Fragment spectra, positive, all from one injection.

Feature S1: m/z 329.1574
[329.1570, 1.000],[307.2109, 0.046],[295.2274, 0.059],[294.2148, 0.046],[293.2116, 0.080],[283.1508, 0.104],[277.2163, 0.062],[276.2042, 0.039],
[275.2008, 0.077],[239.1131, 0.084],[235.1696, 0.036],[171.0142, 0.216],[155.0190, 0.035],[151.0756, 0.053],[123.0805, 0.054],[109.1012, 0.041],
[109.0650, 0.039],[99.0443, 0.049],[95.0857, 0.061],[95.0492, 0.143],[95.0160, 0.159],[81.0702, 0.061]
Ion formula probably C14H26NaO7+. This spectrum alone may not be enough to confirm it. Eluted at 3.9 min.
Peak formulas, by exact mass: 81.0702 C6H9+; 95.0492 C6H7O+; 95.0857 C7H11+; 99.0443 C5H7O2+; 109.0650 C7H9O+; 109.1012 C8H13+; 123.0805 C8H11O+; 151.0756 C9H11O2+ loss of C5H15NaO5; 155.0190 C3H7O7+ loss of C11H19Na; 239.1131 C9H19O7+ loss of C5H7Na; 283.1508 C13H24NaO5+ loss of CH2O2; 329.1570 C14H26NaO7+ precursor

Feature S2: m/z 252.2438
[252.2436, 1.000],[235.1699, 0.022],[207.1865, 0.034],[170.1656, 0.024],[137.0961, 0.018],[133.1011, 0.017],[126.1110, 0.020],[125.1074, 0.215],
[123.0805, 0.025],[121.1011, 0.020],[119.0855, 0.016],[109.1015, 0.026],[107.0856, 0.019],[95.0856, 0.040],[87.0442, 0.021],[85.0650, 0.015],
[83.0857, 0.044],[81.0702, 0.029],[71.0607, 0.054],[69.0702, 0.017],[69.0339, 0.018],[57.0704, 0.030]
Precursor loses C2H7N to 207.1865. Small ions: 125.1074 C7H13N2+, 121.1011 C9H13+, 109.1015 C8H13+, 107.0856 C8H11+, 95.0856 C7H11+, 83.0857 C6H11+, 81.0702 C6H9+, 71.0607 C3H7N2+, 69.0702 C5H9+, 57.0704 C4H9+. Tentative formulas, best first: C15H30N3+ 0.31. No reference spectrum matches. Eluted at 3.9 min.

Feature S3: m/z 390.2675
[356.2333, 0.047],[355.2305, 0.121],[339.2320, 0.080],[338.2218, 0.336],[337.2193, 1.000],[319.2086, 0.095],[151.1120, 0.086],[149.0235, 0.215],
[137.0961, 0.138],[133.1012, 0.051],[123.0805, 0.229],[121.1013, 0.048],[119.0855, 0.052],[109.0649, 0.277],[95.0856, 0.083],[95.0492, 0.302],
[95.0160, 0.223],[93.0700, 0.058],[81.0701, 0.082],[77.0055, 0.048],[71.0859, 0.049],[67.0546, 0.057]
Precursor loses H2O + NH3 to 355.2305. Small ions: 133.1012 C10H13+, 119.0855 C9H11+, 95.0856 C7H11+, 93.0700 C7H9+, 81.0701 C6H9+, 67.0546 C5H7+. No formula scored well. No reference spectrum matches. Eluted at 3.9 min.

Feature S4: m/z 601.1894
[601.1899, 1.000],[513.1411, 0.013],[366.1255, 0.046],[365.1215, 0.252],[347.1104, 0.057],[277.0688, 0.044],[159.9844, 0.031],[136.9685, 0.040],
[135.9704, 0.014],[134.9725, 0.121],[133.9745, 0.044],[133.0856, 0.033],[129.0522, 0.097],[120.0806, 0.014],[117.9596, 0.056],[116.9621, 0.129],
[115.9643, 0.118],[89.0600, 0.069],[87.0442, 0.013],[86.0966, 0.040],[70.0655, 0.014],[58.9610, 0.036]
Small ions: 120.0806 C8H10N+, 89.0600 C4H9O2+, 87.0442 C4H7O2+, 86.0966 C5H12N+, 70.0655 C4H8N+. No formula scored well. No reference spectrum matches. Eluted at 3.9 min.

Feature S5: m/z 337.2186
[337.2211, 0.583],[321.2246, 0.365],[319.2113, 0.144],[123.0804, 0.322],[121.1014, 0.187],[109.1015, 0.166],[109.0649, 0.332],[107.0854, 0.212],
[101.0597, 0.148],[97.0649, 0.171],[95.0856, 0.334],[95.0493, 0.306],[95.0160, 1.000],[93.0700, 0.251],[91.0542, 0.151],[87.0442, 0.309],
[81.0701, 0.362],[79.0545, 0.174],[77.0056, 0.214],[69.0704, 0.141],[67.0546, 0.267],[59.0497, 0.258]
Tentative formulas, best first: C20H33O2S+ 0.74. Assuming C20H33O2S+: fragment formulas: 319.2113 C20H31OS+, 123.0804 C8H11O+, 121.1014 C9H13+, 109.1015 C8H13+, 109.0649 C7H9O+, 107.0854 C8H11+, 101.0597 C5H9O2+, 97.0649 C6H9O+, 95.0856 C7H11+, 95.0493 C6H7O+, 95.0160 C2H7O2S+, 93.0700 C7H9+, 91.0542 C7H7+, 87.0442 C4H7O2+, 81.0701 C6H9+, 79.0545 C6H7+, 77.0056 C2H5OS+, 69.0704 C5H9+, 67.0546 C5H7+, 59.0497 C3H7O+. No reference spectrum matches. Eluted at 3.9 min.

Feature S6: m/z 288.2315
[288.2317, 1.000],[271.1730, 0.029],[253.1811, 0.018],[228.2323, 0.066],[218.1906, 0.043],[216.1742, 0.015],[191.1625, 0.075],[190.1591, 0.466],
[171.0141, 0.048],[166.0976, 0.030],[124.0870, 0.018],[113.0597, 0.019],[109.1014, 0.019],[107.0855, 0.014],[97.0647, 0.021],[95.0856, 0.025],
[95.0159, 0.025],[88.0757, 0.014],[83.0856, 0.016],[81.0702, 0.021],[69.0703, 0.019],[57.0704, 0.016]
Ion formula probably C19H30NO+. Eluted at 3.9 min.
Peak formulas, by exact mass: 69.0703 C5H9+; 81.0702 C6H9+; 95.0856 C7H11+ loss of C12H19NO; 97.0647 C6H9O+ loss of C13H21N; 109.1014 C8H13+ loss of C11H17NO; 190.1591 C13H20N+ loss of C6H10O; 218.1906 C15H24N+ loss of C4H6O; 288.2317 C19H30NO+ precursor

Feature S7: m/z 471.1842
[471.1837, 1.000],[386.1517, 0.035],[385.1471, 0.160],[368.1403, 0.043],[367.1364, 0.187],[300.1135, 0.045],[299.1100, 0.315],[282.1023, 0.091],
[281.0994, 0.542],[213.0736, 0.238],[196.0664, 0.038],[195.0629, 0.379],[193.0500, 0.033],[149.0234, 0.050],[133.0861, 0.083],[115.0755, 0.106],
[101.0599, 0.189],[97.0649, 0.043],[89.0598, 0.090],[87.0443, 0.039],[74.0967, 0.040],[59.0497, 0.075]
[M+Na]+ of C20H32O11, probably CC(O)CC(=O)OC(C)CC(=O)OC(C)CC(=O)OC(C)CC(=O)OC(C)CC(=O)O. Likely class: Carboxylic acids and derivatives. Eluted at 3.9 min.
Peak formulas, by exact mass: 59.0497 C3H7O+; 87.0443 C4H7O2+; 89.0598 C4H9O2+; 97.0649 C6H9O+; 101.0599 C5H9O2+; 115.0755 C6H11O2+; 133.0861 C6H13O3+ from *C(C)OC(=O)CC(C)O; 149.0234 C8H5O3+; 193.0500 C10H9O4+; 195.0629 C8H12NaO4+; 213.0736 C8H14NaO5+; 281.0994 C12H18NaO6+ loss of C8H14O5; 299.1100 C12H20NaO7+ loss of C8H12O4; 367.1364 C16H24NaO8+ loss of C4H8O3; 385.1471 C16H26NaO9+ loss of C4H6O2; 471.1837 C20H32NaO11+ precursor
Ranked candidates for C20H32O11 [M+Na]+: CC(O)CC(=O)OC(C)CC(=O)OC(C)CC(=O)OC(C)CC(=O)OC(C)CC(=O)O (0.74); something else (0.26)

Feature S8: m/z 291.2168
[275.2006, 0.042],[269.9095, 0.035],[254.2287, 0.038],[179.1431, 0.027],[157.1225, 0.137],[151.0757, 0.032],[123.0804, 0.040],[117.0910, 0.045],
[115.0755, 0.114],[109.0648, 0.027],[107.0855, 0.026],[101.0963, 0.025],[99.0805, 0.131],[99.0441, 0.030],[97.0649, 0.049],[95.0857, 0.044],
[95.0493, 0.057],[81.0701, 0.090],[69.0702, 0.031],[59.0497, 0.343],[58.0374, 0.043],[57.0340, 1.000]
Tentatively C=CCOCC(C)OCC(C)OCC(C)OCC(C)O or a related isomer (C15H30O5, [M+H]+). Eluted at 3.9 min.
Peak formulas, by exact mass: 57.0340 C3H5O+; 59.0497 C3H7O+; 81.0701 C6H9+; 95.0493 C6H7O+ loss of C9H24O4; 95.0857 C7H11+ loss of C8H20O5; 97.0649 C6H9O+ loss of C9H22O4; 99.0805 C6H11O+ loss of C9H20O4; 115.0755 C6H11O2+ loss of C9H20O3; 117.0910 C6H13O2+ loss of C9H18O3; 157.1225 C9H17O2+ loss of C6H14O3
Ranked candidates for C15H30O5 [M+H]+: C=CCOCC(C)OCC(C)OCC(C)OCC(C)O (0.40); 2-[2-[2-(2-prop-2-enoxypropoxy)propoxy]propoxy]propan-1-ol, C=CCOC(C)COC(C)COC(C)COC(C)CO (0.18); something else (0.42)

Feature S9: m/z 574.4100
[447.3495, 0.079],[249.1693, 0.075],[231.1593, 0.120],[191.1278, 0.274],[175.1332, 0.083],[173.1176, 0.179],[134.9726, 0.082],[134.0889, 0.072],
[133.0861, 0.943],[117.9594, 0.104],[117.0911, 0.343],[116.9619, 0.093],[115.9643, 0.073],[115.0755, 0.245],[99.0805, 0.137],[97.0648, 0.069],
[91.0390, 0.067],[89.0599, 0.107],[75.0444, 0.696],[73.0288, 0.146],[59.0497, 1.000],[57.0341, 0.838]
Small ions: 91.0390 C3H7O3+, 89.0599 C4H9O2+, 75.0444 C3H7O2+, 73.0288 C3H5O2+, 59.0497 C3H7O+, 57.0341 C3H5O+. No formula scored well. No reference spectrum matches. Eluted at 3.9 min.

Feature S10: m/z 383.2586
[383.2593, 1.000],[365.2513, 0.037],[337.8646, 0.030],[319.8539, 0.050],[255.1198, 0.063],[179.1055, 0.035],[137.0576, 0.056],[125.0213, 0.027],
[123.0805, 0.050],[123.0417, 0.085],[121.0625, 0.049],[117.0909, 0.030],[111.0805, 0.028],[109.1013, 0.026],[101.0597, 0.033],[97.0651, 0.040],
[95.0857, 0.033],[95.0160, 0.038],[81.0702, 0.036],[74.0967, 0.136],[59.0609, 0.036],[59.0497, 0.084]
Small ions: 109.1013 C8H13+, 97.0651 C6H9O+, 95.0857 C7H11+, 81.0702 C6H9+, 74.0967 C4H12N+, 59.0609 C2H7N2+, 59.0497 C3H7O+. No formula scored well. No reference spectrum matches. Eluted at 4.0 min.

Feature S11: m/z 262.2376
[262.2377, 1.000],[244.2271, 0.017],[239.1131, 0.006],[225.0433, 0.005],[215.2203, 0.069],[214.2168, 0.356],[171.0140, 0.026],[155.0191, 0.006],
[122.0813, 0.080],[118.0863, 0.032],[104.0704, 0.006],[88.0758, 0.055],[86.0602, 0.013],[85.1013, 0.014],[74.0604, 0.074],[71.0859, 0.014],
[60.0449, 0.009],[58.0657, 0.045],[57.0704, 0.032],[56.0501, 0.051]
Tentatively N,N-bis(2-hydroxyethyl)decan-1-amine oxide, CCCCCCCCCC[N+]([O-])(CCO)CCO or a related isomer (C14H31NO3, [M+H]+). Eluted at 4.0 min.
Peak formulas, by exact mass: 56.0501 C3H6N+; 57.0704 C4H9+; 58.0657 C3H8N+; 74.0604 C3H8NO+ loss of C11H24O2; 88.0758 C4H10NO+ loss of C10H22O2; 118.0863 C5H12NO2+ loss of C9H20O; 122.0813 C4H12NO3+ loss of C10H20; 214.2168 C13H28NO+ loss of CH4O2; 244.2271 C14H30NO2+ loss of H2O; 262.2377 C14H32NO3+ precursor
Ranked candidates for C14H31NO3 [M+H]+: N,N-bis(2-hydroxyethyl)decan-1-amine oxide, CCCCCCCCCC[N+]([O-])(CCO)CCO (0.63); something else (0.37)

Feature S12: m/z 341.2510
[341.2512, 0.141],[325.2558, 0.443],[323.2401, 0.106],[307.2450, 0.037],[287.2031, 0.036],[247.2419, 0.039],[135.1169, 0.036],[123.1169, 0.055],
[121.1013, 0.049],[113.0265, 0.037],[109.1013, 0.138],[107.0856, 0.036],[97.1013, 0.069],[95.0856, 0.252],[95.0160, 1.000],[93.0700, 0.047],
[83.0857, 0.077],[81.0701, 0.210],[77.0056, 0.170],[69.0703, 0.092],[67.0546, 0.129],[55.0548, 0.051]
Precursor loses H2O to 323.2401. Tentative formulas, best first: C20H37O2S+ 0.71. Assuming C20H37O2S+: main product ions: 323.2401 C20H35OS+, 123.1169 C9H15+, 121.1013 C9H13+, 109.1013 C8H13+, 97.1013 C7H13+, 95.0856 C7H11+, 95.0160 C2H7O2S+, 93.0700 C7H9+, 83.0857 C6H11+, 81.0701 C6H9+, 77.0056 C2H5OS+, 69.0703 C5H9+, 67.0546 C5H7+, 55.0548 C4H7+. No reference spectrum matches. Eluted at 3.9 min.

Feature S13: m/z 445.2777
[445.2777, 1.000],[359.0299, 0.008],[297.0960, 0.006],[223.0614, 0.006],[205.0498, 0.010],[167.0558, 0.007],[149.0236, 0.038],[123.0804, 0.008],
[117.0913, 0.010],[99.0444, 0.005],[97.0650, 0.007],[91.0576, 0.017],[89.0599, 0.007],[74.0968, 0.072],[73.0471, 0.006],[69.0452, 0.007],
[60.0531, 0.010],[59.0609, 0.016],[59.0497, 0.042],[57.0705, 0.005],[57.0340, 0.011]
Ion formula C21H42NaO8+; adduct and structure open. This ion alone may not settle the call. Eluted at 3.9 min.

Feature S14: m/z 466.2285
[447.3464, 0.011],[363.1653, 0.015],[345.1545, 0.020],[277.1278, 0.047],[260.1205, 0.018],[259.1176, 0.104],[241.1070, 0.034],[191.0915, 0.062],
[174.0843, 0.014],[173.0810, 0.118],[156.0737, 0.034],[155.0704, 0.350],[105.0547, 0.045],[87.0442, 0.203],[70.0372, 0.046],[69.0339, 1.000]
Tentatively CC(O)CC(=O)OC(C)CC(=O)OC(C)CC(=O)OC(C)CC(=O)OC(C)CC(=O)O (C20H32O11, [M+NH4]+). Likely class: Carboxylic acids and derivatives. Eluted at 3.9 min.
Peak formulas, by exact mass: 69.0339 C4H5O+; 87.0442 C4H7O2+; 105.0547 C4H9O3+; 155.0704 C8H11O3+; 173.0810 C8H13O4+; 191.0915 C8H15O5+; 259.1176 C12H19O6+; 277.1278 C12H21O7+ loss of C8H15NO4
Ranked candidates for C20H32O11 [M+NH4]+: CC(O)CC(=O)OC(C)CC(=O)OC(C)CC(=O)OC(C)CC(=O)OC(C)CC(=O)O (0.68); something else (0.32)

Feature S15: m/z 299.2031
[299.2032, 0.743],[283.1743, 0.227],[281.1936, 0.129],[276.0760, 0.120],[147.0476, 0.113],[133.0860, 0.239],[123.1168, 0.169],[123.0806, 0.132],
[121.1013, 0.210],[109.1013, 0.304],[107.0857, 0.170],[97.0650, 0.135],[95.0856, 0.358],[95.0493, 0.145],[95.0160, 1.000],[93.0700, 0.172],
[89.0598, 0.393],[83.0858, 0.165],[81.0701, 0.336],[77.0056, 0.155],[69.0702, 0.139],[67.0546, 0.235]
Precursor loses H2O to 281.1936. Small ions: 123.1168 C9H15+, 121.1013 C9H13+, 109.1013 C8H13+, 107.0857 C8H11+, 95.0856 C7H11+, 93.0700 C7H9+, 89.0598 C4H9O2+, 83.0858 C6H11+, 81.0701 C6H9+, 69.0702 C5H9+, 67.0546 C5H7+. No formula scored well. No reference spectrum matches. Eluted at 3.9 min.

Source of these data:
Acquired on: Q Exactive
Preparation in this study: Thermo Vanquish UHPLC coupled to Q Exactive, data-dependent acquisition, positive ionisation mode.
Method: Q Exactive, Vanquish, DDA, positive mode
Data set: cyclic peptide 94NPD2 - positive mode
